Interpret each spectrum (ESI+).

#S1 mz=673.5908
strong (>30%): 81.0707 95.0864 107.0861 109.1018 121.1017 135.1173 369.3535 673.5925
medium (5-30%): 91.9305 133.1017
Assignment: Likely the lipid CE 20:4 (C47H76O2, [M+H]+). Estimated probability 0.84. Elutes at 1004 s.
Fragment ions: m/z 673.5925 precursor; m/z 369.3535 C27H45+; m/z 135.1173 C10H15+; m/z 133.1017 C10H13+; m/z 121.1017 C9H13+; m/z 109.1018 C8H13+; m/z 107.0861 C8H11+; m/z 95.0864 C7H11+; m/z 81.0707 C6H9+

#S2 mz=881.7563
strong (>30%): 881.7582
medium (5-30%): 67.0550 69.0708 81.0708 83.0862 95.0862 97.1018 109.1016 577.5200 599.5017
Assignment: C55H102NaO6+; most likely C55H102O6 as [M+Na]+. No structure assigned. Class: Glycerolipids. Estimated probability 0.88. Elutes at 1005 s.
Fragment ions: m/z 881.7582 precursor; m/z 599.5017 C37H68NaO4+; m/z 109.1016 C8H13+; m/z 97.1018 C7H13+; m/z 95.0862 C7H11+; m/z 83.0862 C6H11+; m/z 81.0708 C6H9+; m/z 69.0708 C5H9+; m/z 67.0550 C5H7+

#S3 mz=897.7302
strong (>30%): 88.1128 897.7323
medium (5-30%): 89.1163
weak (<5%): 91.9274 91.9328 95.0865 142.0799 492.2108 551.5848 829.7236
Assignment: Ion formula C55H102KO6+; adduct and structure open. This ion alone may not settle the call. Elutes at 1006 s.

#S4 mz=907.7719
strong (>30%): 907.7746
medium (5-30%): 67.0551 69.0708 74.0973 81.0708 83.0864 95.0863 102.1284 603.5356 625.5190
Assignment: Ion formula C57H104NaO6+; adduct and structure open. Estimated probability 0.98. Elutes at 1006 s.
Fragment ions: m/z 907.7746 precursor; m/z 95.0863 C7H11+; m/z 83.0864 C6H11+; m/z 81.0708 C6H9+; m/z 69.0708 C5H9+; m/z 67.0551 C5H7+

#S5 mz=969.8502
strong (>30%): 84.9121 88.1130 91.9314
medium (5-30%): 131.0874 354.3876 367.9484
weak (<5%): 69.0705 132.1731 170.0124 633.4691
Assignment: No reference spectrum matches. Formula: undetermined. Small ions: 131.0874 C10H11+, 88.1130 C5H14N+. Elutes at 1007 s.

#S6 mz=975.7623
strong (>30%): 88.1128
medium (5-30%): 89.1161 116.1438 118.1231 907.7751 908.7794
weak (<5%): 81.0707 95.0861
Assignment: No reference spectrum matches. Formula: undetermined. Small ions: 118.1231 C6H16NO+, 116.1438 C7H18N+, 88.1128 C5H14N+. Elutes at 1007 s.

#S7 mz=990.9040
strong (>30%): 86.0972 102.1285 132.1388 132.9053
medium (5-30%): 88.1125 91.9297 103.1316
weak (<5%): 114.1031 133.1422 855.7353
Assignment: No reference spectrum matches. Formula: undetermined. Small ions: 132.1388 C7H18NO+, 102.1285 C6H16N+, 88.1125 C5H14N+, 86.0972 C5H12N+. Commonly read as 86.0972 (leucine or isoleucine immonium), though other structures fit. Elutes at 1008 s.

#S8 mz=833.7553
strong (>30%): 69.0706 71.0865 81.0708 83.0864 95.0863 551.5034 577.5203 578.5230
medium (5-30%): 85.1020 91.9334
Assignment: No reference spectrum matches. Formula: undetermined. Small ions: 95.0863 C7H11+, 85.1020 C6H13+, 83.0864 C6H11+, 81.0708 C6H9+, 71.0865 C5H11+, 69.0706 C5H9+. Elutes at 1008 s.

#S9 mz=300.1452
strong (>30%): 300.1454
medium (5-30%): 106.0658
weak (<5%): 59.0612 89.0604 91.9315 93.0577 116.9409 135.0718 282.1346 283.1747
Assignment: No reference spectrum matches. Ranked ion formulas (unconfirmed): C14H22NO6+, score 0.63; C15H18N5O2+, score 0.36. If right, neutral C14H21NO6, [M+H]+. If C14H22NO6+: fragments: 282.1346 C14H20NO5+, 106.0658 C7H8N+, 89.0604 C4H9O2+. Elutes at 1010 s.

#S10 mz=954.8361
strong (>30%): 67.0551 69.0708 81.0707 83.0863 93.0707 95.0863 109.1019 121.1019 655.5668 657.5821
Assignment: Tentative composition C61H110NO6+. Elutes at 1010 s.

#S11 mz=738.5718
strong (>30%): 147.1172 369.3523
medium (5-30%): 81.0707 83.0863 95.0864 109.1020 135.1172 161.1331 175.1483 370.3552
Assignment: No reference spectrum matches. Ranked ion formulas (unconfirmed): C46H76NO6+, score 0.10. Small ions: 161.1331 C12H17+, 147.1172 C11H15+, 135.1172 C10H15+, 109.1020 C8H13+, 95.0864 C7H11+, 83.0863 C6H11+, 81.0707 C6H9+. Elutes at 1010 s.

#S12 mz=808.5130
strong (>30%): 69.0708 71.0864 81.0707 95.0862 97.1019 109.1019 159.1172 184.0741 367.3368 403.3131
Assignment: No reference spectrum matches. Formula: undetermined. Small ions: 109.1019 C8H13+, 97.1019 C7H13+, 95.0862 C7H11+, 81.0707 C6H9+, 71.0864 C5H11+, 69.0708 C5H9+. Elutes at 1013 s.

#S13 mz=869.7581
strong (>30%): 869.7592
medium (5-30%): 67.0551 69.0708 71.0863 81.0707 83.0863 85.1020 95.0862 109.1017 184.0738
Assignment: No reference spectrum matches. Formula: undetermined. Small ions: 109.1017 C8H13+, 95.0862 C7H11+, 85.1020 C6H13+, 83.0863 C6H11+, 81.0707 C6H9+, 71.0863 C5H11+, 69.0708 C5H9+, 67.0551 C5H7+. Elutes at 1014 s.

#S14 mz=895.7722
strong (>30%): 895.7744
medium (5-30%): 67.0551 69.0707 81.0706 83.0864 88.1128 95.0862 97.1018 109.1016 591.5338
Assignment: Tentative composition C56H104NaO6+. Class: Glycerolipids. Estimated probability 0.88. Elutes at 1014 s.
Fragment ions: m/z 895.7744 precursor; m/z 109.1016 C8H13+; m/z 97.1018 C7H13+; m/z 95.0862 C7H11+; m/z 83.0864 C6H11+; m/z 81.0706 C6H9+; m/z 69.0707 C5H9+; m/z 67.0551 C5H7+

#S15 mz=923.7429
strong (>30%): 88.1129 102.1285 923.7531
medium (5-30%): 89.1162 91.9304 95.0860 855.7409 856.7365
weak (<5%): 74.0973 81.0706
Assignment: Ion formula C57H104KO6+; adduct and structure open. This ion alone may not settle the call. Some main peaks are unassigned, so the spectrum may be mixed. Elutes at 1014 s.

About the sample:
Organism or sample type: Homo sapiens
Mass spectrometer: Q-Exactive
Preparation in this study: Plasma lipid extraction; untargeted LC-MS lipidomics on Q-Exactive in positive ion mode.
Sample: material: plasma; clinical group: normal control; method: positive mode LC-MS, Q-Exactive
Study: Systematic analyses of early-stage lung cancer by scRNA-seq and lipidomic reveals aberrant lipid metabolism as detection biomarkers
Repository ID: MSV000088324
